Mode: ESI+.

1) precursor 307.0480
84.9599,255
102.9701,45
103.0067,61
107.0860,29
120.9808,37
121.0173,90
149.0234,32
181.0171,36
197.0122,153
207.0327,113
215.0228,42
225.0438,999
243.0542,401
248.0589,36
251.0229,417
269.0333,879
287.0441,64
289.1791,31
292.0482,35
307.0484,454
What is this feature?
Likely metal adduct ion. Retention time: 8.9 min.

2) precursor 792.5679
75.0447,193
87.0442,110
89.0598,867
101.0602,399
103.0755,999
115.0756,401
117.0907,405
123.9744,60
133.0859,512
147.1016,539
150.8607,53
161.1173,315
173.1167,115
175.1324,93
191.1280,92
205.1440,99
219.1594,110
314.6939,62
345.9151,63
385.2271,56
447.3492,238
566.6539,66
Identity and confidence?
Ion formula probably C38H82NO15+. Retention time: 9.0 min.
Peak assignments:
  75.0447: C3H7O2+
  87.0442: C4H7O2+
  89.0598: C4H9O2+
  101.0602: C5H9O2+
  103.0755: C5H11O2+
  115.0756: C6H11O2+
  117.0907: C6H13O2+
  133.0859: C6H13O3+
  147.1016: C7H15O3+
  161.1173: C8H17O3+
  173.1167: C9H17O3+
  175.1324: C9H19O3+
  191.1280: C9H19O4+
  205.1440: C10H21O4+
  219.1594: C11H23O4+

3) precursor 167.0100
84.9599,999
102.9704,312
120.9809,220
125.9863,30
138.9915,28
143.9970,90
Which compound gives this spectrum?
Likely calcium adduct ion: CaC3H8N2O2Na+. Retention time: 9.1 min.

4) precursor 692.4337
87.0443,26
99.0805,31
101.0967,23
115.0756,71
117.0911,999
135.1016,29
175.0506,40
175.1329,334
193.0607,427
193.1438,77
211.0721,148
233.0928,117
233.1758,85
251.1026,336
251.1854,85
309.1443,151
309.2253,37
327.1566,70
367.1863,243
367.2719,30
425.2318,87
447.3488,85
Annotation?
Ion formula probably C33H62N3O12+. Retention time: 9.0 min.
Peak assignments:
  115.0756: C6H11O2+
  117.0911: C6H13O2+
  175.1329: C9H19O3+
  193.0607: C9H9N2O3+
  193.1438: C9H21O4+
  211.0721: C9H11N2O4+
  233.0928: C12H13N2O3+
  233.1758: C12H25O4+
  251.1026: C12H15N2O4+
  251.1854: C12H27O5+
  309.1443: C15H21N2O5+
  327.1566: C15H23N2O6+
  367.1863: C18H27N2O6+
  447.3488: C28H47O4+

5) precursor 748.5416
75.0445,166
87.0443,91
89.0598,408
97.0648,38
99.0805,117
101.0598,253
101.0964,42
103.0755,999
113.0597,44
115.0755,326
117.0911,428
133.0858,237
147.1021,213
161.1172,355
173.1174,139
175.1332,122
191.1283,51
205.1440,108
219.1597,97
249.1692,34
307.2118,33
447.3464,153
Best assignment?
C36H78NO14+; most likely C36H74O14 as [M+NH4]+. No structure assigned. Retention time: 8.9 min.
Peak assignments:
  75.0445: C3H7O2+
  87.0443: C4H7O2+
  89.0598: C4H9O2+
  99.0805: C6H11O+
  101.0598: C5H9O2+
  101.0964: C6H13O+
  103.0755: C5H11O2+
  113.0597: C6H9O2+
  115.0755: C6H11O2+
  117.0911: C6H13O2+
  133.0858: C6H13O3+
  147.1021: C7H15O3+
  161.1172: C8H17O3+
  173.1174: C9H17O3+
  175.1332: C9H19O3+
  191.1283: C9H19O4+
  205.1440: C10H21O4+
  219.1597: C11H23O4+

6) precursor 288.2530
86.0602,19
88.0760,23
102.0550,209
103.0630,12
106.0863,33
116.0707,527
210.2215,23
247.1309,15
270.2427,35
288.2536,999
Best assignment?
[M+H]+ of C16H33NO3; a weak lead is 2-(dodecylamino)-3-hydroxybutanoic acid, CCCCCCCCCCCCNC(C(=O)O)C(C)O or something close to it. Retention time: 9.0 min.
Peak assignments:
  88.0760: C4H10NO+
  102.0550: C4H8NO2+
  106.0863: C4H12NO2+
  116.0707: C5H10NO2+
  210.2215: C14H28N+ (C2H6O3 lost)
  270.2427: C16H32NO2+ (H2O lost)
  288.2536: precursor
Possible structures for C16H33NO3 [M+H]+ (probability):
  2-(dodecylamino)-3-hydroxybutanoic acid, CCCCCCCCCCCCNC(C(=O)O)C(C)O: 59%
  none of these: 41%

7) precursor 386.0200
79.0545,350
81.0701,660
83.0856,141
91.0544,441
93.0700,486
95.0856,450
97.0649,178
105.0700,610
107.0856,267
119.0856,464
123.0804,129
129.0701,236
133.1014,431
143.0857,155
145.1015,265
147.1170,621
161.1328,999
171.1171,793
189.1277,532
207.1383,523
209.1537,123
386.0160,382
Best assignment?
Small ions: 171.1171 C13H15+, 161.1328 C12H17+, 147.1170 C11H15+, 145.1015 C11H13+, 143.0857 C11H11+, 133.1014 C10H13+, 129.0701 C10H9+, 119.0856 C9H11+, 107.0856 C8H11+, 105.0700 C8H9+, 97.0649 C6H9O+, 95.0856 C7H11+, 93.0700 C7H9+, 91.0544 C7H7+, 83.0856 C6H11+, 81.0701 C6H9+, 79.0545 C6H7+. Often a marker: 91.0544 (benzyl or tropylium); isomers are possible. No confident formula. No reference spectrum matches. Retention time: 9.1 min.

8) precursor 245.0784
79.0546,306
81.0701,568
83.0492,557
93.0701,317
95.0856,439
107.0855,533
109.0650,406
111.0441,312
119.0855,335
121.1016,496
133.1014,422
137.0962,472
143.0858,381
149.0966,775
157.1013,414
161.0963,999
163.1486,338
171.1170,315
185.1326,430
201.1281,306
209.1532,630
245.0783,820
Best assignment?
Small ions: 149.0966 C10H13O+, 143.0858 C11H11+, 137.0962 C9H13O+, 133.1014 C10H13+, 121.1016 C9H13+, 119.0855 C9H11+, 111.0441 C6H7O2+, 109.0650 C7H9O+, 107.0855 C8H11+, 95.0856 C7H11+, 93.0701 C7H9+, 83.0492 C5H7O+, 81.0701 C6H9+, 79.0546 C6H7+. No confident formula. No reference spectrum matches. Retention time: 9.1 min.

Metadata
Species: Pseudo-nitzschia delicatissima
Acquired on: Q-Exactive
Preparation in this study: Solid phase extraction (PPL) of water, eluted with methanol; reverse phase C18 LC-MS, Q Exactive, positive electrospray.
Sample metadata: extract: filtered (DOM); material: culture dissolved organic matter
Dataset: Pseudonitzschia Metabolomes
Keywords: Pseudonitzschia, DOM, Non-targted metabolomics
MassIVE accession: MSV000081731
